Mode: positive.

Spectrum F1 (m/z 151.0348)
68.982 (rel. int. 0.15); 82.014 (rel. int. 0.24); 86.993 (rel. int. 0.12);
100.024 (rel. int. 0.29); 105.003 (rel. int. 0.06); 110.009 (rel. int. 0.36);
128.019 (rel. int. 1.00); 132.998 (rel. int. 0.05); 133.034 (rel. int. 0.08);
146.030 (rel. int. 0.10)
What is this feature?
Likely magnesium adduct ion: MgC5H7N2O2+. Confidence 0.79. Observed at 31 s.

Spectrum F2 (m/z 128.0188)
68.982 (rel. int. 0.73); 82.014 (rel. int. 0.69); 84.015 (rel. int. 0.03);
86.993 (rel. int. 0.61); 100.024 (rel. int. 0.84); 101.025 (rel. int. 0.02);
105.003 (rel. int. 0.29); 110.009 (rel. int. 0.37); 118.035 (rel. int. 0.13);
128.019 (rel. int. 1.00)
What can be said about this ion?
Likely magnesium adduct ion: MgC3H6NO3+. Confidence 0.69. Observed at 31 s.

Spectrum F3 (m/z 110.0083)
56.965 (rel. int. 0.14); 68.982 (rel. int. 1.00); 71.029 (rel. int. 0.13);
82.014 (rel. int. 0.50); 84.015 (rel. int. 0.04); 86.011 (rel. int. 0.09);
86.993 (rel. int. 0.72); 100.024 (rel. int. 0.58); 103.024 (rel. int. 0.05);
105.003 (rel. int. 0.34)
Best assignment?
Likely magnesium adduct ion: MgC3H4NO2+. Confidence 0.97. Observed at 31 s.

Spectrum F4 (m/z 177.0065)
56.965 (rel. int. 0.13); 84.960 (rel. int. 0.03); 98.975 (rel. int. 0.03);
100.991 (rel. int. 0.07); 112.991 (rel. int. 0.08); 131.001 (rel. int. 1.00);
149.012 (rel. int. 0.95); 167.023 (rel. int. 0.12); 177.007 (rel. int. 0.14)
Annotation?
Likely calcium adduct ion: CaC4H9O5+. Confidence 0.97. Observed at 31 s.

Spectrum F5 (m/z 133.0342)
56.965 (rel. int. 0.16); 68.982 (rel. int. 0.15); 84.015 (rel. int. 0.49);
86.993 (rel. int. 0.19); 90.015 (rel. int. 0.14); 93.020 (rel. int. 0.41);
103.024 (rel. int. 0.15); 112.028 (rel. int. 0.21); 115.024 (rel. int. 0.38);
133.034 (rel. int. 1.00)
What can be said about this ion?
Likely magnesium adduct ion: MgC3H9O4+. Confidence 0.71. Observed at 32 s.

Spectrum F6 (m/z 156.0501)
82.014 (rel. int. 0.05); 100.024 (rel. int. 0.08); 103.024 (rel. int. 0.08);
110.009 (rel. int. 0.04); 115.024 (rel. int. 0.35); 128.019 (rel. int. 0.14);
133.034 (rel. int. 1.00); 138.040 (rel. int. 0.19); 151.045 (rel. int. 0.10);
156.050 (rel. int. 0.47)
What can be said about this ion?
Likely magnesium adduct ion: MgC5H10NO3+. Confidence 0.73. Observed at 32 s.

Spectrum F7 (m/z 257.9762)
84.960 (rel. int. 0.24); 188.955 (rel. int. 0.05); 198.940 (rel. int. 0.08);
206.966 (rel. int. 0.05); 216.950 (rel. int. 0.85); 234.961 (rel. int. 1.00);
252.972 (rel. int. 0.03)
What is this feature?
Likely inorganic or metal-containing ion. Confidence 0.80. Observed at 32 s.

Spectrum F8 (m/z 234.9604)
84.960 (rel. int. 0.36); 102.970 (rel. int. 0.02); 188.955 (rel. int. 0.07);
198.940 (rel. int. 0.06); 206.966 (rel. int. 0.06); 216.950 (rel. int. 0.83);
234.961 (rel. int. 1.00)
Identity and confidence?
Likely inorganic or metal-containing ion. Confidence 0.80. Observed at 33 s.

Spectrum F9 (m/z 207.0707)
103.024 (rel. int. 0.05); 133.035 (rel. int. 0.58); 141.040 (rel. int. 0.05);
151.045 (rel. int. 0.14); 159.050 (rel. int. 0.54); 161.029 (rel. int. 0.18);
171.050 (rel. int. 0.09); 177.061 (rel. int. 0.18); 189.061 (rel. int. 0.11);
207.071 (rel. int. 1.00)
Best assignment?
Mass differences fit H2O to 189.061, CH2O to 177.061, 2 H2O to 171.050, C2H6O to 161.029. No formula scored well. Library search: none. Observed at 33 s.

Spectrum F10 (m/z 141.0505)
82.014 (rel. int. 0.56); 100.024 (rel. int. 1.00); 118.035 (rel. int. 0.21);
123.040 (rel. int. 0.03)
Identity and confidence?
Likely magnesium adduct ion: MgC4H9N2O2+. Confidence 0.66. Observed at 33 s.

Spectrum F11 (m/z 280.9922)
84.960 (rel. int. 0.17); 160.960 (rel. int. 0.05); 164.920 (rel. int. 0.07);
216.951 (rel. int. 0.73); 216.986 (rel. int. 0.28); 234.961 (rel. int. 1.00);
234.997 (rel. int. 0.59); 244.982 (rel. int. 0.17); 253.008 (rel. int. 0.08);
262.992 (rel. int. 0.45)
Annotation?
Likely inorganic or metal-containing ion. Confidence 0.80. Observed at 33 s.

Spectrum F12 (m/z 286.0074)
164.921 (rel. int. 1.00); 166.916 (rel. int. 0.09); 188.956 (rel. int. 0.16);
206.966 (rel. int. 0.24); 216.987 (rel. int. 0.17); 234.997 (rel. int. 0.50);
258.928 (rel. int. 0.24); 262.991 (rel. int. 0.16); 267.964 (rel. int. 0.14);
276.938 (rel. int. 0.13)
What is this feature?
Likely inorganic or metal-containing ion. Confidence 0.80. Observed at 34 s.

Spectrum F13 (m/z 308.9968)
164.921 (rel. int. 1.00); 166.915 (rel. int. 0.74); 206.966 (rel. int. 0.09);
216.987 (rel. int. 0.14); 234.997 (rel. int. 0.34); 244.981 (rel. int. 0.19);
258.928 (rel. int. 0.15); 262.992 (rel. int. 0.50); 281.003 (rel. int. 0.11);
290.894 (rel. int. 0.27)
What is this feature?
Likely inorganic or metal-containing ion. Confidence 0.65. Observed at 34 s.

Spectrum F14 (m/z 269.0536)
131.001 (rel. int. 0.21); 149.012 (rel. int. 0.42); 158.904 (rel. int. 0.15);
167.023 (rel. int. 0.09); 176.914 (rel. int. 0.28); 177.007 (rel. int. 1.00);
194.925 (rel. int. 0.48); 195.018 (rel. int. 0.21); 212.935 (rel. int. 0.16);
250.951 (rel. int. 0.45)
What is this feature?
Likely metal adduct ion. Confidence 0.77. Observed at 34 s.

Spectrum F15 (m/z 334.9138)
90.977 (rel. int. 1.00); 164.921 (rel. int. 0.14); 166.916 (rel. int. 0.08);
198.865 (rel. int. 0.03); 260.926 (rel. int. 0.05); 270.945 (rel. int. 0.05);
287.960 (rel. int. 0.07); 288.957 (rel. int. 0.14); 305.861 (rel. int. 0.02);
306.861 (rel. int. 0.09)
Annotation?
Likely inorganic or metal-containing ion. Confidence 0.80. Observed at 34 s.

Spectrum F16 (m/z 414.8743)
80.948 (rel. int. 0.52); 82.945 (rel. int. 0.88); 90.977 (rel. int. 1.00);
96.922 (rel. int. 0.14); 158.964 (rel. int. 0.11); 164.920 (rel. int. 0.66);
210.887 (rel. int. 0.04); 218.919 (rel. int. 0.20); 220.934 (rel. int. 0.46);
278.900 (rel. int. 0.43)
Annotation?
Likely inorganic or metal-containing ion. Confidence 0.80. Observed at 35 s.

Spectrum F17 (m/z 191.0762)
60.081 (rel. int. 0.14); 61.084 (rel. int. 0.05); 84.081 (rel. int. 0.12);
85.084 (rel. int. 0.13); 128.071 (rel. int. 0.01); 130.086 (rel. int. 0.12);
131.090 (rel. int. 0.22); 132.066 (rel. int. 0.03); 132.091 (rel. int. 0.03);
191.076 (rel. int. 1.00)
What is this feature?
No formula scored well. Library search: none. Observed at 35 s.

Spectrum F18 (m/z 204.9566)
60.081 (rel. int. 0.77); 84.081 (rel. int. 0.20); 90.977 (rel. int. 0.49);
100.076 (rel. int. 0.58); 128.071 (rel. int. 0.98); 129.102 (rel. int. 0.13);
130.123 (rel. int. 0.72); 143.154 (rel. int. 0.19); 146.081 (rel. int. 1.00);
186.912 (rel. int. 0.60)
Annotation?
No formula scored well. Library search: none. Observed at 36 s.

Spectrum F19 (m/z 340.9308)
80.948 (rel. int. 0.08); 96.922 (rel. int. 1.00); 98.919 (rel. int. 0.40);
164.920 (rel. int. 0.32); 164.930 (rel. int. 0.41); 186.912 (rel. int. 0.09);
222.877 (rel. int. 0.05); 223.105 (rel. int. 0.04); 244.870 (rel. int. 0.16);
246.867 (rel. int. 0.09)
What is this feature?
Likely inorganic or metal-containing ion. Confidence 0.80. Observed at 36 s.

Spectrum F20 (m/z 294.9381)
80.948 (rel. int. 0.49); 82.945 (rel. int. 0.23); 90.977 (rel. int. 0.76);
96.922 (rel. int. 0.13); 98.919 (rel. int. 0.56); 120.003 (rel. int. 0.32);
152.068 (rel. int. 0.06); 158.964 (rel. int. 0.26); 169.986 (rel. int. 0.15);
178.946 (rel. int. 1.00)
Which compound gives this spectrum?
Likely inorganic or metal-containing ion. Confidence 0.80. Observed at 36 s.

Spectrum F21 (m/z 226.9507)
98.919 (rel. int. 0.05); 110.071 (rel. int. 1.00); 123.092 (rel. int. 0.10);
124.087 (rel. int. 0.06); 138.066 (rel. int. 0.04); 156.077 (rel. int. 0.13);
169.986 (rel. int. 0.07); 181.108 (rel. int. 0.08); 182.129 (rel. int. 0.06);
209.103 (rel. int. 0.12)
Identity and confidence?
Likely inorganic or metal-containing ion. This scan alone may not settle the call. Confidence 0.78. Observed at 37 s.

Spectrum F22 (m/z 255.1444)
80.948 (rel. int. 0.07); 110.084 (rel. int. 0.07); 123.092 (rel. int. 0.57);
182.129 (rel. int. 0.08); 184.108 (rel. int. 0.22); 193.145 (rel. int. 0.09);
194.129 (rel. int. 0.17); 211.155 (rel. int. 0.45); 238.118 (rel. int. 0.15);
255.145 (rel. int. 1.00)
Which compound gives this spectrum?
[M+H]+ of C11H18N4O3; a weak lead is Homoanserine, Cn1cncc1CC(NC(=O)CCCN)C(=O)O or something close to it. Confidence 0.52. Observed at 38 s.
Candidates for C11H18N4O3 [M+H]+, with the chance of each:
  CCn1cncc1CC(NC(=O)CCN)C(=O)O (in silico), p=0.07
  Homoanserine, Cn1cncc1CC(NC(=O)CCCN)C(=O)O, p=0.03
  CNCCC(=O)NC(Cc1cncn1C)C(=O)O (in silico), p=0.03
  none of these, p=0.87
Assigned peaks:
  m/z 123.092 C7H11N2+
  m/z 182.129 C9H16N3O+
  m/z 184.108 C8H14N3O2+
  m/z 193.145 C10H17N4+
  m/z 194.129 C10H16N3O+
  m/z 211.155 C10H19N4O+
  m/z 238.118 C11H16N3O3+
  m/z 255.145 precursor

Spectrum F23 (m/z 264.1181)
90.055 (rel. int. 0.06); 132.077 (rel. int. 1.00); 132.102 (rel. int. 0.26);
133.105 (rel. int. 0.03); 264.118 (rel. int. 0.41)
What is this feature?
Likely formula C9H17N3O6 ([M+H]+, ion C9H18N3O6+). Class: Carboxylic acids and derivatives. Confidence 0.90. Observed at 41 s.
Candidates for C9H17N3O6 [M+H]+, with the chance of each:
  Creatine riboside, CN(CC(=O)O)C(N)=NC1OC(CO)C(O)C1O, p=0.50
  CN(CC(=O)OC1OCC(O)C(O)C1O)C(=N)N (in silico), p=0.03
  none of these, p=0.47
Assigned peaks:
  m/z 90.055 C3H8NO2+
  m/z 132.077 C4H10N3O2+
  m/z 132.102 C6H14NO2+
  m/z 264.118 precursor

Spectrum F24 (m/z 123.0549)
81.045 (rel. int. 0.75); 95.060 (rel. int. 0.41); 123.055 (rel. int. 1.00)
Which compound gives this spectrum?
[M+H-H2O]+ of C6H8N2O2, probably imidazole propionate, O=C(O)CCc1c[nH]cn1. Class: Azoles. Confidence 0.81. Observed at 43 s.
Candidates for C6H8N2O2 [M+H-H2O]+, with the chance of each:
  imidazole propionate, O=C(O)CCc1c[nH]cn1, p=0.81
  none of these, p=0.19
Assigned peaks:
  m/z 81.045 C4H5N2+
  m/z 95.060 C5H7N2+
  m/z 123.055 precursor

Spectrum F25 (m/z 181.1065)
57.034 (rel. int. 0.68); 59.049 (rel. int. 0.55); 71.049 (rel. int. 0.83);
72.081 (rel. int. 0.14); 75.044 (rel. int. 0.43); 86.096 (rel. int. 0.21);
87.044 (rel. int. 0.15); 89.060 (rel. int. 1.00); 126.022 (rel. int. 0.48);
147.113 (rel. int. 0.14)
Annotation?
Fragments with one fitting formula: 89.060 C4H9O2+, 86.096 C5H12N+, 75.044 C3H7O2+, 72.081 C4H10N+, 59.049 C3H7O+. Commonly read as 89.060 (polyethylene glycol unit), 86.096 (leucine or isoleucine immonium), though other structures fit. No formula scored well. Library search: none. Observed at 44 s.

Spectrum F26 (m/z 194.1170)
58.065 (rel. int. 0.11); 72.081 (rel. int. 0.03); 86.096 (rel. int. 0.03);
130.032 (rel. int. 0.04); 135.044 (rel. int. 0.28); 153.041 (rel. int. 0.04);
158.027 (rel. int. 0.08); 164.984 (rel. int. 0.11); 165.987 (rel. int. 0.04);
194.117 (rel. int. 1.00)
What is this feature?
Likely formula C11H15NO2 ([M+H]+, ion C11H16NO2+). Confidence 0.83. Observed at 45 s.
Candidates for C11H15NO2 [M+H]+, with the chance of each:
  1,3-Benzodioxolylbutanamine, CCC(N)Cc1ccc2c(c1)OCO2, p=0.13
  CNC(C)Cc1cccc(C(=O)O)c1 (in silico), p=0.04
  none of these, p=0.83
Assigned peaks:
  m/z 58.065 C3H8N+
  m/z 72.081 C4H10N+
  m/z 86.096 C5H12N+
  m/z 135.044 C8H7O2+
  m/z 194.117 precursor

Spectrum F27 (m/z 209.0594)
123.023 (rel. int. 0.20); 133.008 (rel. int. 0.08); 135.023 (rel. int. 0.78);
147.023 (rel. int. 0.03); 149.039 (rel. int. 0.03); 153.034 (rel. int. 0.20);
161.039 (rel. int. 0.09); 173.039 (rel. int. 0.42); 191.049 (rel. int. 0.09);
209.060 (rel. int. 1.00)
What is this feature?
Likely calcium adduct ion: CaC8H13N2O2+. This scan alone may not settle the call. Confidence 0.69. Observed at 45 s.

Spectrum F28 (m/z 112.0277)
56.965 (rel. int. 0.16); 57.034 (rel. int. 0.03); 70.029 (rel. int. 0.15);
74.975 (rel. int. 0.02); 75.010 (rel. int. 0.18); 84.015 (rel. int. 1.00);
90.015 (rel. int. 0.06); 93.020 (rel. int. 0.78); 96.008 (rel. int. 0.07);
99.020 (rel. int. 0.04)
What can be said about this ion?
Fragments with one fitting formula: 96.008 C4H2NO2+, 70.029 C3H4NO+. No formula scored well. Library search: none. Observed at 45 s.

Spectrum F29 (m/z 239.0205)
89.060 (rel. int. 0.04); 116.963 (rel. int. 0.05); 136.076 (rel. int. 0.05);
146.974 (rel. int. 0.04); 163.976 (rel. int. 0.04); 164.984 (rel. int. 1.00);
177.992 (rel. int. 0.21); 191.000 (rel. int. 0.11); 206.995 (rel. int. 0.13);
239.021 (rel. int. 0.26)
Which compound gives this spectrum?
Likely iron adduct ion: FeC6H15O6+. Confidence 0.93. Observed at 46 s.

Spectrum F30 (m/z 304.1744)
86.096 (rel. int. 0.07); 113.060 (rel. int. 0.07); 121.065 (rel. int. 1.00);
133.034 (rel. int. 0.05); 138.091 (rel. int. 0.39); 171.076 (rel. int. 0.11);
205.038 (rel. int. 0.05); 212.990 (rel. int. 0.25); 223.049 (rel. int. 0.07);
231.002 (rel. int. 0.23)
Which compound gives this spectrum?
Tentative composition C14H26NO6+. This spectrum alone may not be enough to confirm it. Confidence 0.66. Observed at 47 s.
Assigned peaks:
  m/z 113.060 C6H9O2+
  m/z 121.065 C8H9O+

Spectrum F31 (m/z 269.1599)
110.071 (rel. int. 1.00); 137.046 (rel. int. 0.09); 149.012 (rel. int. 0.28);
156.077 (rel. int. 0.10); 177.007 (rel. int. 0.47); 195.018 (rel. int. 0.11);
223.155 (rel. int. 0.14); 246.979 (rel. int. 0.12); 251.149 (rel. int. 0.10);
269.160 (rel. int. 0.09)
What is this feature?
[M+H]+ of C12H20N4O3; a weak lead is Histidinyl-Isoleucine, CCC(C)C(NC(=O)C(N)Cc1c[nH]cn1)C(=O)O or something close to it. Confidence 0.54. Observed at 47 s.
Assigned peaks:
  m/z 110.071 C5H8N3+
  m/z 137.046 C5H5N4O+
  m/z 156.077 C6H10N3O2+
  m/z 223.155 C11H19N4O+
  m/z 251.149 C12H19N4O2+
  m/z 269.160 precursor

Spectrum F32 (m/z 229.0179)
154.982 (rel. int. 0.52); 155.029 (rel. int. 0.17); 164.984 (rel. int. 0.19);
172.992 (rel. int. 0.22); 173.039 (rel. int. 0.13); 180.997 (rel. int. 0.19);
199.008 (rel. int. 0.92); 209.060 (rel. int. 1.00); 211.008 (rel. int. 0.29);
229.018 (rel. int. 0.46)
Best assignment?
Mass differences fit H2O to 211.008, CH2O to 199.008. No formula scored well. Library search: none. Observed at 47 s.

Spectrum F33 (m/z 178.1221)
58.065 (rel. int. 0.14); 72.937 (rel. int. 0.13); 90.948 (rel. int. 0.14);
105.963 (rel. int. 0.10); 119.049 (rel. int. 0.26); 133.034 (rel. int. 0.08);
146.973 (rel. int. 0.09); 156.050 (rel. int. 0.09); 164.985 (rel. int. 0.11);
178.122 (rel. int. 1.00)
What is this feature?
Likely formula C11H15NO ([M+H]+, ion C11H16NO+). Observed at 47 s.

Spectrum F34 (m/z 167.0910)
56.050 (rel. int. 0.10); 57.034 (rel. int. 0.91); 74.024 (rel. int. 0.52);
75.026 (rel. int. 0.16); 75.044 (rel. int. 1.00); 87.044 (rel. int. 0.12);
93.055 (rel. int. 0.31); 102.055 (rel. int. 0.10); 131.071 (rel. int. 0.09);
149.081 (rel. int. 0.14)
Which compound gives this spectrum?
[M+H]+ of C6H14O5, probably Diglycerol, OCC(O)COCC(O)CO. Confidence 0.74. Observed at 48 s.
Candidates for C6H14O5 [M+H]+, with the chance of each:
  Diglycerol, OCC(O)COCC(O)CO, p=0.74
  none of these, p=0.26
Assigned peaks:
  m/z 57.034 C3H5O+
  m/z 75.044 C3H7O2+
  m/z 87.044 C4H7O2+
  m/z 93.055 C3H9O3+
  m/z 131.071 C6H11O3+
  m/z 149.081 C6H13O4+

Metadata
Organism or sample type: Panthera pardus
Instrument: Q Exactive
Material: feces
Method: LC-MS/MS, Q Exactive, DDA
Extract: 50% methanol
Dataset: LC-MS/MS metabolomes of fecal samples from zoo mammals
Tags: Feces
